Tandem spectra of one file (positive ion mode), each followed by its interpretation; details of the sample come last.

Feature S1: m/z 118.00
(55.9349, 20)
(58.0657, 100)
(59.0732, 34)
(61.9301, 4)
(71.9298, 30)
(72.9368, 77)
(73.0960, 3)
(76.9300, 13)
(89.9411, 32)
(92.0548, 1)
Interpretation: Likely inorganic or metal-containing ion. Retention time: 442 s.

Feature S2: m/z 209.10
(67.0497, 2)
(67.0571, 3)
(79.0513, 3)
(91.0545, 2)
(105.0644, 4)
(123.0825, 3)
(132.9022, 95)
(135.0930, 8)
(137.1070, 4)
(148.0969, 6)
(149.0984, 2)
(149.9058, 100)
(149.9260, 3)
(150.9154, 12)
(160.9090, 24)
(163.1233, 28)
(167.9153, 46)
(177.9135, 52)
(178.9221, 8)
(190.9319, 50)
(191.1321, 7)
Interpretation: Likely inorganic or metal-containing ion. Retention time: 440 s.

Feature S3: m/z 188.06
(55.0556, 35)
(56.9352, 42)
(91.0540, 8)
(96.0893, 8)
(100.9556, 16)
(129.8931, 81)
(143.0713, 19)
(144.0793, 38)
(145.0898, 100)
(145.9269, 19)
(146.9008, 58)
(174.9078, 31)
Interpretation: Likely inorganic or metal-containing ion. This scan alone may not settle the call. Retention time: 441 s.

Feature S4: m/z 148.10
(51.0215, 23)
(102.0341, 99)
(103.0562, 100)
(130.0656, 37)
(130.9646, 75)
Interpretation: Likely inorganic or metal-containing ion. This scan alone may not settle the call. Retention time: 441 s.

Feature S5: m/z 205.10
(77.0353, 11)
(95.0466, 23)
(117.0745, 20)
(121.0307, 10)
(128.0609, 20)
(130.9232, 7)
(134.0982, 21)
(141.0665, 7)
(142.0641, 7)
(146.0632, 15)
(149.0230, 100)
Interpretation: Likely inorganic or metal-containing ion. This scan alone may not settle the call. The spectrum may be mixed. Retention time: 439 s.

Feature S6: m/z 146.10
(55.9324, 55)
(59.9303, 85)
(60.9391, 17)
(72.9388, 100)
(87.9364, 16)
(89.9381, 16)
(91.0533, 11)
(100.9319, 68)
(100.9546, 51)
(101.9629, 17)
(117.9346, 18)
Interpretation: Likely inorganic or metal-containing ion. Retention time: 441 s.

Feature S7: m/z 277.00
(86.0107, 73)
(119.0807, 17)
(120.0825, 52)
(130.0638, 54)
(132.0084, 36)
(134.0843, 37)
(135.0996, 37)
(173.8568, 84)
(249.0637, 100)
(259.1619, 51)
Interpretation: Likely inorganic or metal-containing ion. This scan alone may not settle the call. Retention time: 439 s.

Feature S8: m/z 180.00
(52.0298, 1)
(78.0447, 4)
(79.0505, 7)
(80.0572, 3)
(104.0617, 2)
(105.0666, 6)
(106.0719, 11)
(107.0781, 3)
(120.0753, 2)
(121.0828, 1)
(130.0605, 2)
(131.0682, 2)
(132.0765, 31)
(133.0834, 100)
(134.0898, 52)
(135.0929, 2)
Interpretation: Likely inorganic or metal-containing ion. This scan alone may not settle the call. Retention time: 440 s.

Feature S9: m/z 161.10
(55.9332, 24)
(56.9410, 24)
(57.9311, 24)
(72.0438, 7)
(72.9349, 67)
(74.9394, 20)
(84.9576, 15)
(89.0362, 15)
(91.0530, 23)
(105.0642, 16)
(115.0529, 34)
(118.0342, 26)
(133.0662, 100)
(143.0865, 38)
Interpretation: Likely inorganic or metal-containing ion. This scan alone may not settle the call. Retention time: 442 s.

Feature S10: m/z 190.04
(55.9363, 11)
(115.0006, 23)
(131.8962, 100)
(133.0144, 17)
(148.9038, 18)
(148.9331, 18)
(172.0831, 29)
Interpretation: Likely inorganic or metal-containing ion. This scan alone may not settle the call. Retention time: 441 s.

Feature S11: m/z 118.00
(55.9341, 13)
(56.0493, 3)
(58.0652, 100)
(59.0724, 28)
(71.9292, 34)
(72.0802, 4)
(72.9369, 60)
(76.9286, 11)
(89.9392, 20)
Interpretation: Likely inorganic or metal-containing ion. Retention time: 439 s.

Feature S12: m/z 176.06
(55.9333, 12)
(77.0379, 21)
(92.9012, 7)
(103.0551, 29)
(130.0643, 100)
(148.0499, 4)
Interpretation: Likely inorganic or metal-containing ion. This scan alone may not settle the call. Retention time: 441 s.

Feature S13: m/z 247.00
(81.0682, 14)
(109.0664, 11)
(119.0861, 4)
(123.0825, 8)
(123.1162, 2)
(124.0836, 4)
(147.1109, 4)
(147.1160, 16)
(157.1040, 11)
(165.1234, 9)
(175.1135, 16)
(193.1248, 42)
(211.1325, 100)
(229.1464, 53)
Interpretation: Likely inorganic or metal-containing ion. This scan alone may not settle the call. Retention time: 440 s.

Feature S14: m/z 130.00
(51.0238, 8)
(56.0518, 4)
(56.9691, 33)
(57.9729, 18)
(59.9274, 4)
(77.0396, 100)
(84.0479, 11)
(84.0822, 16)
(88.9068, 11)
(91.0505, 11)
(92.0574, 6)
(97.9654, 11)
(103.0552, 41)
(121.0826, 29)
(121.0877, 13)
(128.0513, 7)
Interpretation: Likely inorganic or metal-containing ion. This scan alone may not settle the call. Retention time: 440 s.

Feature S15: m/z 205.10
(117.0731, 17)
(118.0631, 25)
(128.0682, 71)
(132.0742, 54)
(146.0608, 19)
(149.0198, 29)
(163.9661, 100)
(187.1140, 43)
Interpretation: Likely inorganic or metal-containing ion. This scan alone may not settle the call. Retention time: 442 s.

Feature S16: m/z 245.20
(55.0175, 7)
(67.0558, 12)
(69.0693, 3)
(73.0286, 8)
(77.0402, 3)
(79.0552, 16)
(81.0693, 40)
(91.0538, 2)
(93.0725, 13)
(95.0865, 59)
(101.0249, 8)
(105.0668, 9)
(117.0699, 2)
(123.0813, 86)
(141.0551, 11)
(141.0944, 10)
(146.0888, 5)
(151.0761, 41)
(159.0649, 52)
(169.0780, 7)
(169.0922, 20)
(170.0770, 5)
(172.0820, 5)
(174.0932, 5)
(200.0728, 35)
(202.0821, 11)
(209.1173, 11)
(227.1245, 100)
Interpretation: Likely inorganic or metal-containing ion. This scan alone may not settle the call. Retention time: 440 s.

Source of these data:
Organism or sample type: Mus musculus
Mass spectrometer: ABI Sciex 5600 TripleTOF
Study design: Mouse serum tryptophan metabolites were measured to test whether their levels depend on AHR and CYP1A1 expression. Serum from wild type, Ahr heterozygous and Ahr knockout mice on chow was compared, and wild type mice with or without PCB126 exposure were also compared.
Genotype: Ahr heterozygous (Ahr+/-)
Treatment: none (chow diet)
Material: serum
Project: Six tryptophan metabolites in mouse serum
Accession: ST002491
